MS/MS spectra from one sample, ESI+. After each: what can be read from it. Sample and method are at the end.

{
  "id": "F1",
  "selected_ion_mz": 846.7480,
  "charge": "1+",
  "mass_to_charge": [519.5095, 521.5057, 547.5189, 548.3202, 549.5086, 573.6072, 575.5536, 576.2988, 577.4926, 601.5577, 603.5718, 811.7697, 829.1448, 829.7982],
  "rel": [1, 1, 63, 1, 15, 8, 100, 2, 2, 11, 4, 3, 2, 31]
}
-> Best ion formula, uncertain: C53H100NO6+. A better scan would help confirm this. tR 70.6 min.

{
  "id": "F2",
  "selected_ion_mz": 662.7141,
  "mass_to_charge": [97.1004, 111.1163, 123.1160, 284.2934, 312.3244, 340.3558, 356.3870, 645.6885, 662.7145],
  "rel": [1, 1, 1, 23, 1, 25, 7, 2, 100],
  "ann": ["", "", "", "C18H38NO+", "C20H42NO+", "C22H46NO+", "C23H50NO+", "C45H89O+ (loss of NH3)", "precursor"]
}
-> Best ion formula, uncertain: C45H92NO+. (p = 0.67). tR 71.6 min.
Structure candidates for C45H91NO [M+H]+, most likely first: 17% CCCCCCCCCCCCCCCCCCCCCCCNC(=O)CCCCCCCCCCCCCCCCCCCCC (in silico); 83% other

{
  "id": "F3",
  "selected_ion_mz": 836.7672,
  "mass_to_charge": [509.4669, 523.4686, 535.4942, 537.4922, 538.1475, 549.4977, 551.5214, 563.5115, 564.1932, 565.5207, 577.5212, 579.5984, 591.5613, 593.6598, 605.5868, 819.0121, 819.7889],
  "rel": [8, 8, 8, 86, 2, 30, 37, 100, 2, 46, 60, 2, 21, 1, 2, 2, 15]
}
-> Best ion formula, uncertain: C52H102NO6+. A better scan would help confirm this. tR 71.8 min.

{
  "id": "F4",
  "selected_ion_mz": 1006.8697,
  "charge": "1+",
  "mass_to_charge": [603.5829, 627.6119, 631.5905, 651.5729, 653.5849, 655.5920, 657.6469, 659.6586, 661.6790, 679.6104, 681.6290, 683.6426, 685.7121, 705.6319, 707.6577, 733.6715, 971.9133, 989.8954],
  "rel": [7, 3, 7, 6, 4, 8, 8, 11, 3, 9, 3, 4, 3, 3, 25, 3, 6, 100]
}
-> Best ion formula, uncertain: C65H116NO6+. A better scan would help confirm this. Much of the strong signal is not assigned to this ion. tR 72.7 min.

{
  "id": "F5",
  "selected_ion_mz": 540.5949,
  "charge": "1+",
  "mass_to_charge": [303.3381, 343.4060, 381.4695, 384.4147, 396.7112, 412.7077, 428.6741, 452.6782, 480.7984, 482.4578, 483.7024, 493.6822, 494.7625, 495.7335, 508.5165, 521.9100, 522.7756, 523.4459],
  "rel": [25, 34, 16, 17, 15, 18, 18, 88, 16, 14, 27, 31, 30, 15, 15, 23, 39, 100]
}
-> Reads as inorganic or metal-containing ion. (p = 0.65). tR 73.3 min.

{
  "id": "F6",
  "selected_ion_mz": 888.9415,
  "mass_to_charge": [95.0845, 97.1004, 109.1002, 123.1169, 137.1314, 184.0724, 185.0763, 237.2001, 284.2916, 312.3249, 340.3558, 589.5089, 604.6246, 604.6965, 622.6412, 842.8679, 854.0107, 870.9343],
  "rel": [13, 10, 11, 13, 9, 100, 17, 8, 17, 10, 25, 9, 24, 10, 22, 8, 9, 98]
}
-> Losses from the precursor: H2O to 870.9343. By mass alone: 137.1314 C10H17+, 109.1002 C8H13+, 97.1004 C7H13+, 95.0845 C7H11+. Formula: undetermined. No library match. tR 73.7 min.

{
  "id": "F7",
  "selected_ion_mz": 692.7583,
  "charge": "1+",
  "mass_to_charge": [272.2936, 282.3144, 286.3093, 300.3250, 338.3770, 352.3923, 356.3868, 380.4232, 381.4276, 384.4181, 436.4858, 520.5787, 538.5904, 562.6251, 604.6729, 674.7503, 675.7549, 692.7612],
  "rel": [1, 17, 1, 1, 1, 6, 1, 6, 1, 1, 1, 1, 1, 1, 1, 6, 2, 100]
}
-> Losses from the precursor: H2O to 674.7503. Ranked ion formulas (unconfirmed): C47H98NO+ (score 0.74, explains 94%). If right, neutral C47H97NO, [M+H]+. If C47H98NO+: main product ions: 674.7503 C47H96N+, 604.6729 C42H86N+, 562.6251 C39H80N+, 538.5904 C36H76NO+, 520.5787 C36H74N+, 436.4858 C30H62N+, 380.4232 C26H54N+, 356.3868 C23H50NO+, 352.3923 C24H50N+, 338.3770 C23H48N+, 300.3250 C19H42NO+, 286.3093 C18H40NO+, 282.3144 C19H40N+, 272.2936 C17H38NO+. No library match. tR 75.8 min.

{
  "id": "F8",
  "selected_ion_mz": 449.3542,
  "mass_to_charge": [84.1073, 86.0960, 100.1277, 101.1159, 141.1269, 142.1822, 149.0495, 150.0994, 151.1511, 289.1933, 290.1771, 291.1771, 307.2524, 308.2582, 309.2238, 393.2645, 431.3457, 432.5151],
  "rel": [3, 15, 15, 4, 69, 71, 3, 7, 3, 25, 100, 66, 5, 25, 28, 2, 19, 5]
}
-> Losses from the precursor: H2O to 431.3457. By mass alone: 141.1269 C9H17O+, 86.0960 C5H12N+. Formula: undetermined. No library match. tR 78.7 min.

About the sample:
Source: Homo sapiens
Instrument: LTQ Orbitrap Velos
Sample: time: 24 h; treatment: mock infection; extract: MPLEx chloroform phase (lipids); material: primary human microvascular endothelial cells; method: lipidomics, positive mode, HSS T3 column, LTQ Orbitrap Velos
Data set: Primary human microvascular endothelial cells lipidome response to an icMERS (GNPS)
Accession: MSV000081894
